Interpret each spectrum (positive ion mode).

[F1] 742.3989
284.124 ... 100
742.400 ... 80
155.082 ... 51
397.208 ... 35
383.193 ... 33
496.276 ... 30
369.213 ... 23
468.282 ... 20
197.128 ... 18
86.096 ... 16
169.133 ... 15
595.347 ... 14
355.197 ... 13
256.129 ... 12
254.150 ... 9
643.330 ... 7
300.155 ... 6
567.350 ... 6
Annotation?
[M+H]+ of C33H55N7O12; a weak lead is CCC(C)C(NC(=O)C(CCC(=O)O)NC(=O)CNC(=O)C1CCCN1C(=O)C(N)C(C)C)C(=O)NC(C(=O)NC(CCC(=O)O)C(=O)O)C(C)C or something close to it. (p = 0.55). tR 125 s.
Possible structures for C33H55N7O12 [M+H]+ (probability): CCC(C)C(NC(=O)C(CCC(=O)O)NC(=O)CNC(=O)C1CCCN1C(=O)C(N)C(C)C)C(=O)NC(C(=O)NC(CCC(=O)O)C(=O)O)C(C)C: 0.55; CC(C)CC(NC(=O)C(CCC(=O)O)NC(=O)CNC(=O)C1CCCN1C(=O)C(N)C(C)C)C(=O)NC(C(=O)NC(CCC(=O)O)C(=O)O)C(C)C (in silico): 0.03; not listed: 0.42
Assigned peaks: 86.096 C5H12N+; 155.082 C7H11N2O2+; 169.133 C9H17N2O+; 197.128 C10H17N2O2+; 254.150 C12H20N3O3+; 256.129 C11H18N3O4+; 284.124 C12H18N3O5+; 300.155 C13H22N3O5+; 643.330 C28H47N6O11+ (loss of C5H9NO); 742.400 precursor

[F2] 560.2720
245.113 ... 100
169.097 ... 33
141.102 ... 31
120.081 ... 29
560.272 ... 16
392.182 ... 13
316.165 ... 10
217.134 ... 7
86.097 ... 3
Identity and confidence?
[M+H]+ of C27H37N5O8; probably CC(N)C(=O)N1CCCC1C(=O)NC(Cc1ccccc1)C(=O)N1CCCC1C(=O)NC(CCC(=O)O)C(=O)O or a near isomer. (p = 0.77). tR 126 s.
Possible structures for C27H37N5O8 [M+H]+ (probability): CC(N)C(=O)N1CCCC1C(=O)NC(Cc1ccccc1)C(=O)N1CCCC1C(=O)NC(CCC(=O)O)C(=O)O: 0.77; not listed: 0.23
Assigned peaks: 120.081 C8H10N+; 141.102 C7H13N2O+; 169.097 C8H13N2O2+; 217.134 C13H17N2O+; 245.113 C10H17N2O5+; 316.165 C17H22N3O3+; 392.182 C19H26N3O6+ (loss of C8H12N2O2); 560.272 precursor

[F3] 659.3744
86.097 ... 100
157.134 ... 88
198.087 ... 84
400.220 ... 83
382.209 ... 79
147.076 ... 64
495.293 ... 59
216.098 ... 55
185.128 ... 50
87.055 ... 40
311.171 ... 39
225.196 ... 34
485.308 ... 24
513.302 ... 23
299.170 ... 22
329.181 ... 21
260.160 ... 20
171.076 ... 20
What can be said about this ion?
Small ions: 171.076 C7H11N2O3+, 157.134 C8H17N2O+, 147.076 C5H11N2O3+, 87.055 C3H7N2O+, 86.097 C5H12N+. tR 126 s.

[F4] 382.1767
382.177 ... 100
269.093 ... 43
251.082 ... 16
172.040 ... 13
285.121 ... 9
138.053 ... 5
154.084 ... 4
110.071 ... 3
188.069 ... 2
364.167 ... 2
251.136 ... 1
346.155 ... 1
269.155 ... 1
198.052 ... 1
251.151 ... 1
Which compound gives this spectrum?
[M+Na]+ of C16H29N3O4S; a weak lead is Ile-Pro-Met, CCC(C)C(N)C(=O)N1CCCC1C(=O)NC(CCSC)C(=O)O or something close to it. Another ion of the same compound would help confirm this. (p = 0.51). tR 127 s.
Assigned peaks: 110.071 C5H8N3+; 138.053 C5H9NNaO2+; 154.084 C6H13NNaO2+; 188.069 C9H11NNaO2+ (loss of C7H18N2O2S); 251.082 C10H16N2NaO2S+ (loss of C6H13NO2); 269.093 C10H18N2NaO3S+ (loss of C6H11NO); 364.167 C16H27N3NaO3S+ (loss of H2O); 382.177 precursor

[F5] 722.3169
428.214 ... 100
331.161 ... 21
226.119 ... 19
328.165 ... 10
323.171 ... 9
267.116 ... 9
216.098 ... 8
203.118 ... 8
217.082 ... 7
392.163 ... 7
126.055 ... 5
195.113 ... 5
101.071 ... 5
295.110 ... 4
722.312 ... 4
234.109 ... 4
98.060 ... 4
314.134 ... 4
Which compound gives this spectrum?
Tentative composition C32H48N7O10S+. (p = 0.67). tR 127 s.
Possible structures for C32H47N7O10S [M+H]+ (probability): CS(=O)CCC(N)C(=O)NC(Cc1ccccc1)C(=O)N1CCCC1C(=O)N1CCCC1C(=O)NC(CCC(N)=O)C(=O)NC(CO)C(=O)O (in silico): 0.10; not listed: 0.90
Assigned peaks: 98.060 C5H8NO+; 101.071 C4H9N2O+; 126.055 C6H8NO2+; 195.113 C10H15N2O2+; 203.118 C12H15N2O+; 216.098 C8H14N3O4+; 217.082 C8H13N2O5+; 226.119 C10H16N3O3+; 234.109 C8H16N3O5+; 428.214 C18H30N5O7+; 722.312 precursor

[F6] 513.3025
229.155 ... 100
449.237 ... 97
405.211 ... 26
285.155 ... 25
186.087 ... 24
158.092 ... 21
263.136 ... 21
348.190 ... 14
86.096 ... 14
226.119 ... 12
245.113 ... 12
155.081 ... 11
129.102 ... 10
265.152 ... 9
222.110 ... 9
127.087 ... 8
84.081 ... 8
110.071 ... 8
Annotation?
Tentative composition C23H41N6O7+. The call may need more than this one scan. (p = 0.65). tR 128 s.
Assigned peaks: 84.081 C5H10N+; 86.096 C5H12N+; 110.071 C5H8N3+; 127.087 C6H11N2O+; 129.102 C6H13N2O+; 155.081 C7H11N2O2+; 158.092 C6H12N3O2+; 186.087 C7H12N3O3+; 226.119 C10H16N3O3+; 229.155 C11H21N2O3+; 245.113 C10H17N2O5+; 263.136 C9H19N4O5+; 265.152 C9H21N4O5+; 285.155 C12H21N4O4+; 405.211 C15H29N6O7+ (loss of C8H12)

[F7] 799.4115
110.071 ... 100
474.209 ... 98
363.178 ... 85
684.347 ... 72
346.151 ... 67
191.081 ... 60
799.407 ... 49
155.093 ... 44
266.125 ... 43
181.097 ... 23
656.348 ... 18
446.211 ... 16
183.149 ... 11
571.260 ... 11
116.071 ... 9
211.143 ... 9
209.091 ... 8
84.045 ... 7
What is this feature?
Small ions: 116.071 C5H10NO2+, 110.071 C5H8N3+, 84.045 C4H6NO+. tR 128 s.

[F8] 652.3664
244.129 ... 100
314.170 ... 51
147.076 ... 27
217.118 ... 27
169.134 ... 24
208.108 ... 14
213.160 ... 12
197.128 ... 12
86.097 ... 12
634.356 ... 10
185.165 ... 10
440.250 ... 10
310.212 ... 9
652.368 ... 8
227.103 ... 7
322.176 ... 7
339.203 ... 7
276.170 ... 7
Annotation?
Likely formula C30H49N7O9 ([M+H]+, ion C30H50N7O9+). (p = 0.89). tR 129 s.
Assigned peaks: 86.097 C5H12N+; 147.076 C5H11N2O3+; 169.134 C9H17N2O+; 185.165 C10H21N2O+; 197.128 C10H17N2O2+; 208.108 C10H14N3O2+; 213.160 C11H21N2O2+; 217.118 C9H17N2O4+; 227.103 C10H15N2O4+; 244.129 C10H18N3O4+; 276.170 C15H22N3O2+; 310.212 C16H28N3O3+; 314.170 C14H24N3O5+; 322.176 C16H24N3O4+; 440.250 C20H34N5O6+; 634.356 C30H48N7O8+ (loss of H2O); 652.368 precursor

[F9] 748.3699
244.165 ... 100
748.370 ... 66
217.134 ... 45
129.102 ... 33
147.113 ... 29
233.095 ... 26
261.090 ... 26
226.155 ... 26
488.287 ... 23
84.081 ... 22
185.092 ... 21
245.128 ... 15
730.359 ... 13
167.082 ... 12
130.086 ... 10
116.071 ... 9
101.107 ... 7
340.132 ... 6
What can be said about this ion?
[M+H]+ of C35H53N7O9S; probably CSCCC(NC(=O)C(N)CCC(=O)O)C(=O)N1CCCC1C(=O)NC(Cc1ccccc1)C(=O)N1CCCC1C(=O)NC(CCCCN)C(=O)O or a near isomer. (p = 0.78). tR 130 s.
Possible structures for C35H53N7O9S [M+H]+ (probability): CSCCC(NC(=O)C(N)CCC(=O)O)C(=O)N1CCCC1C(=O)NC(Cc1ccccc1)C(=O)N1CCCC1C(=O)NC(CCCCN)C(=O)O: 0.78; not listed: 0.22
Assigned peaks: 84.081 C5H10N+; 101.107 C5H13N2+; 116.071 C5H10NO2+; 129.102 C6H13N2O+; 130.086 C6H12NO2+; 147.113 C6H15N2O2+; 167.082 C8H11N2O2+; 185.092 C8H13N2O3+; 217.134 C13H17N2O+; 226.155 C11H20N3O2+; 244.165 C11H22N3O3+; 245.128 C14H17N2O2+; 730.359 C35H52N7O8S+ (loss of H2O); 748.370 precursor

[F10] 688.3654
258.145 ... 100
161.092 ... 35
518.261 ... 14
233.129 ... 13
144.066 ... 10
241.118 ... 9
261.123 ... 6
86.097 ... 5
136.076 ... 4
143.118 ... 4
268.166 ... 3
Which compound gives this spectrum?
Small ions: 161.092 C6H13N2O3+, 144.066 C6H10NO3+. tR 130 s.

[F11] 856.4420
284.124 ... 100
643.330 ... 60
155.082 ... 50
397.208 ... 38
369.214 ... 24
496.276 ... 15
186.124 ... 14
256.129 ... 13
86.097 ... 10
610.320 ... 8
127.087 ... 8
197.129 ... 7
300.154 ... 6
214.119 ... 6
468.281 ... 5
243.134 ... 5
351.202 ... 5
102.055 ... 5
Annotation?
Likely formula C37H61N9O14 ([M+H]+, ion C37H62N9O14+). (p = 0.81). tR 131 s.
Assigned peaks: 86.097 C5H12N+; 102.055 C4H8NO2+; 127.087 C6H11N2O+; 155.082 C7H11N2O2+; 186.124 C8H16N3O2+; 197.129 C10H17N2O2+; 214.119 C9H16N3O3+; 243.134 C11H19N2O4+; 256.129 C11H18N3O4+; 284.124 C12H18N3O5+

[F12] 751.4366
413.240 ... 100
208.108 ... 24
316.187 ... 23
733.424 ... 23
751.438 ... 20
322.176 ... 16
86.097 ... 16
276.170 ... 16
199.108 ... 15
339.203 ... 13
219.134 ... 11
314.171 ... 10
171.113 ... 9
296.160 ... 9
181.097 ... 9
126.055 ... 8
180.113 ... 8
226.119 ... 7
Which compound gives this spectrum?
Neutral losses: H2O to 733.424. Small ions: 126.055 C6H8NO2+, 86.097 C5H12N+. tR 131 s.

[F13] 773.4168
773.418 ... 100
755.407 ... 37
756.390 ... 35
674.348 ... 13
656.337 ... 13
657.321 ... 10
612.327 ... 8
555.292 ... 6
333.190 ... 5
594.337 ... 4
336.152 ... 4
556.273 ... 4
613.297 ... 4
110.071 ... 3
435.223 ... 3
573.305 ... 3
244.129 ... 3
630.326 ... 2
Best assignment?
Neutral losses: NH3 to 756.390, H2O to 755.407. Small ions: 110.071 C5H8N3+. tR 131 s.

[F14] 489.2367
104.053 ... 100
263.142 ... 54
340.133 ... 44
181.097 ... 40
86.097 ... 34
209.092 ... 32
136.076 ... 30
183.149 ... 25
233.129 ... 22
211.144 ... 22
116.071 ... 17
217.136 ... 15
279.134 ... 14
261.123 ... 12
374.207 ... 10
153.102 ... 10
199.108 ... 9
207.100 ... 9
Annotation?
Likely formula C21H36N4O7S ([M+H]+, ion C21H37N4O7S+). (p = 0.77). tR 133 s.
Assigned peaks: 86.097 C5H12N+; 104.053 C4H10NS+; 116.071 C5H10NO2+; 136.076 C8H10NO+; 153.102 C8H13N2O+; 181.097 C9H13N2O2+; 183.149 C10H19N2O+; 199.108 C9H15N2O3+; 209.092 C10H13N2O3+; 211.144 C11H19N2O2+; 217.136 C10H21N2OS+; 233.129 C13H17N2O2+; 261.123 C14H17N2O3+; 279.134 C14H19N2O4+; 340.133 C15H22N3O4S+ (loss of C6H15NO3); 374.207 C20H28N3O4+ (loss of CH9NO3S)

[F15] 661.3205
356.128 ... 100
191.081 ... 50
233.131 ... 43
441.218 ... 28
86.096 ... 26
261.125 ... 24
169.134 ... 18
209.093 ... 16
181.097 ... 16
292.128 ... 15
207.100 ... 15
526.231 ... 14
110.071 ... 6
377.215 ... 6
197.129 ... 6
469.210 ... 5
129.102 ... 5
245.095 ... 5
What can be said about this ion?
Small ions: 129.102 C6H13N2O+, 110.071 C5H8N3+, 86.096 C5H12N+. tR 133 s.

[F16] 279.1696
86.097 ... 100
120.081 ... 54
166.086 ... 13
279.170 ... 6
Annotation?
[M+H]+ of C15H22N2O3; a weak lead is H-Leu-Phe-OH, CC(C)CC(N)C(=O)NC(Cc1ccccc1)C(=O)O or something close to it. (p = 0.53). tR 134 s.
Possible structures for C15H22N2O3 [M+H]+ (probability): H-Leu-Phe-OH, CC(C)CC(N)C(=O)NC(Cc1ccccc1)C(=O)O: 0.53; H-Ile-Phe, CCC(C)C(N)C(=O)NC(Cc1ccccc1)C(=O)O: 0.06; not listed: 0.41
Assigned peaks: 86.097 C5H12N+ (loss of C10H11NO3); 120.081 C8H10N+ (loss of C7H13NO3); 166.086 C9H12NO2+ (loss of C6H11NO); 279.170 precursor

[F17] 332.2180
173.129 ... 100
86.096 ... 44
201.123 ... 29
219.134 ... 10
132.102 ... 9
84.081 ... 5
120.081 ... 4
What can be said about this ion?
[M+H]+ of C15H29N3O5; a weak lead is Ser-Ile-Leu, CCC(C)C(NC(=O)C(N)CO)C(=O)NC(CC(C)C)C(=O)O or something close to it. (p = 0.51). tR 135 s.
Possible structures for C15H29N3O5 [M+H]+ (probability): Ser-Ile-Ile, CCC(C)C(NC(=O)C(NC(=O)C(N)CO)C(C)CC)C(=O)O: 0.16; Ser-Ile-Leu, CCC(C)C(NC(=O)C(N)CO)C(=O)NC(CC(C)C)C(=O)O: 0.10; Ser-Leu-Leu, CC(C)CC(NC(=O)C(CC(C)C)NC(=O)C(N)CO)C(=O)O: 0.04; Ser-Leu-Ile, CCC(C)C(NC(=O)C(CC(C)C)NC(=O)C(N)CO)C(=O)O: 0.04; not listed: 0.66
Assigned peaks: 84.081 C5H10N+; 86.096 C5H12N+; 132.102 C6H14NO2+; 173.129 C8H17N2O2+ (loss of C7H13NO3); 201.123 C9H17N2O3+ (loss of C6H13NO2); 219.134 C9H19N2O4+ (loss of C6H11NO)

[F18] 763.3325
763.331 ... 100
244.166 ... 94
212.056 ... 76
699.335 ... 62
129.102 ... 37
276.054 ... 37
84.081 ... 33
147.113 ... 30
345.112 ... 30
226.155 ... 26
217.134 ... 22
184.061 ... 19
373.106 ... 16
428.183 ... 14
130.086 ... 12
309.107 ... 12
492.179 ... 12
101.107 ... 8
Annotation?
Tentative composition C35H51N6O11S+. (p = 0.67). tR 135 s.
Assigned peaks: 84.081 C5H10N+; 101.107 C5H13N2+; 129.102 C6H13N2O+; 130.086 C6H12NO2+; 147.113 C6H15N2O2+; 212.056 C9H10NO5+; 217.134 C13H17N2O+; 226.155 C11H20N3O2+; 244.166 C11H22N3O3+; 276.054 C10H14NO6S+; 492.179 C23H30N3O7S+; 763.331 precursor

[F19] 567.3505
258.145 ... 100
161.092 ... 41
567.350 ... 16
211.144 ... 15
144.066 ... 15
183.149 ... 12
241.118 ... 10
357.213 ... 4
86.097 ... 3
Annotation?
Small ions: 161.092 C6H13N2O3+, 144.066 C6H10NO3+. Candidate ion formulas, none certain: C27H47N6O7+ 0.21. tR 136 s.

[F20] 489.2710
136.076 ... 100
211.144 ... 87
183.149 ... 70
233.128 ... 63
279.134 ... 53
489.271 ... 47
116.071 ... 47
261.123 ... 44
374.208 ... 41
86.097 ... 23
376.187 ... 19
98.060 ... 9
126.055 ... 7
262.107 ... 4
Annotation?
[M+H]+ of C25H36N4O6; a weak lead is CC(C)CC(N)C(=O)N1CCCC1C(=O)NC(Cc1ccc(O)cc1)C(=O)N1CCCC1C(=O)O or something close to it. (p = 0.52). tR 137 s.
Possible structures for C25H36N4O6 [M+H]+ (probability): CC(C)CC(N)C(=O)N1CCCC1C(=O)NC(Cc1ccc(O)cc1)C(=O)N1CCCC1C(=O)O: 0.34; CCC(C)C(N)C(=O)N1CCCC1C(=O)NC(Cc1ccc(O)cc1)C(=O)N1CCCC1C(=O)O (in silico): 0.06; not listed: 0.60
Assigned peaks: 86.097 C5H12N+; 98.060 C5H8NO+; 116.071 C5H10NO2+; 126.055 C6H8NO2+; 136.076 C8H10NO+; 183.149 C10H19N2O+; 211.144 C11H19N2O2+; 233.128 C13H17N2O2+; 261.123 C14H17N2O3+; 279.134 C14H19N2O4+; 374.208 C20H28N3O4+ (loss of C5H9NO2); 376.187 C19H26N3O5+ (loss of C6H11NO); 489.271 precursor

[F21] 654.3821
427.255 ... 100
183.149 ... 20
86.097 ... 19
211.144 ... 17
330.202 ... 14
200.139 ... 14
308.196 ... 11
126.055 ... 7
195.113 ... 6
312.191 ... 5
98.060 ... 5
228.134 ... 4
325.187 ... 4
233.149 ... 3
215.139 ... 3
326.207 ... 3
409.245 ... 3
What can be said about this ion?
[M+H]+ of C30H51N7O9; a weak lead is CCC(C)C(NC(=O)C(N)CC(N)=O)C(=O)N1CCCC1C(=O)N1CCCC1C(=O)NC(CC(C)C)C(=O)NC(C(=O)O)C(C)O or something close to it. (p = 0.51). tR 138 s.
Possible structures for C30H51N7O9 [M+H]+ (probability): CCC(C)C(NC(=O)C(N)CC(N)=O)C(=O)N1CCCC1C(=O)N1CCCC1C(=O)NC(CC(C)C)C(=O)NC(C(=O)O)C(C)O: 0.51; CC(C)CC(NC(=O)C1CCCN1C(=O)C1CCCN1C(=O)C(CC(C)C)NC(=O)C(N)CC(N)=O)C(=O)NC(C(=O)O)C(C)O: 0.06; CCC(C)C(NC(=O)C1CCCN1C(=O)C1CCCN1C(=O)C(NC(=O)C(N)CC(N)=O)C(C)CC)C(=O)NC(C(=O)O)C(C)O (in silico): 0.03; not listed: 0.40
Assigned peaks: 86.097 C5H12N+; 98.060 C5H8NO+; 126.055 C6H8NO2+; 183.149 C10H19N2O+; 195.113 C10H15N2O2+; 200.139 C9H18N3O2+; 211.144 C11H19N2O2+; 228.134 C10H18N3O3+; 308.196 C16H26N3O3+; 312.191 C15H26N3O4+; 330.202 C15H28N3O5+; 427.255 C20H35N4O6+

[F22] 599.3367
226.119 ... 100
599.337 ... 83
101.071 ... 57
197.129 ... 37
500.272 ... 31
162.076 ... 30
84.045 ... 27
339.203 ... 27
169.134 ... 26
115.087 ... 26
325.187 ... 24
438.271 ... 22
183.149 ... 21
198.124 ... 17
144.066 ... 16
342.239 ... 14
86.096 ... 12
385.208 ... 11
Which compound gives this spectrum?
Likely formula C28H45N7O6 ([M+Na]+, ion C28H45N7NaO6+). The selected precursor is its M+1 isotope peak. (p = 0.79). tR 138 s.

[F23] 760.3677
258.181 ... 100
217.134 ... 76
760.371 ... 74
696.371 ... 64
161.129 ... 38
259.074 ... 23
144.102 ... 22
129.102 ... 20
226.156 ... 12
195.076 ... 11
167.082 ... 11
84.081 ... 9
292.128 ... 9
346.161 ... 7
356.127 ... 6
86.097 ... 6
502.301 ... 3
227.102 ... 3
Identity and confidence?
Small ions: 167.082 C8H11N2O2+, 161.129 C7H17N2O2+, 144.102 C7H14NO2+, 129.102 C6H13N2O+, 86.097 C5H12N+, 84.081 C5H10N+. tR 138 s.

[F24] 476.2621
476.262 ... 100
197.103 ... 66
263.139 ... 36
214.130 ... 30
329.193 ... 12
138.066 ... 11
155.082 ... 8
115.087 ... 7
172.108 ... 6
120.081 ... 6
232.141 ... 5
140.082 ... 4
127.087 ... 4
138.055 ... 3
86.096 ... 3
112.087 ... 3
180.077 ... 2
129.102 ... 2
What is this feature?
Small ions: 172.108 C7H14N3O2+, 155.082 C7H11N2O2+, 140.082 C6H10N3O+, 138.066 C6H8N3O+, 138.055 C7H8NO2+, 127.087 C6H11N2O+, 120.081 C8H10N+, 115.087 C5H11N2O+. tR 141 s.

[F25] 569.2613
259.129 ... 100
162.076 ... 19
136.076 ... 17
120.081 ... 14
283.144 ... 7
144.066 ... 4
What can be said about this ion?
Small ions: 136.076 C8H10NO+, 120.081 C8H10N+. tR 141 s.

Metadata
Sample origin: Bacillus subtilis
Mass spectrometer: Q-Exactive
Project: SystemWide MS course MZmine-GNPS tutorial Test Data
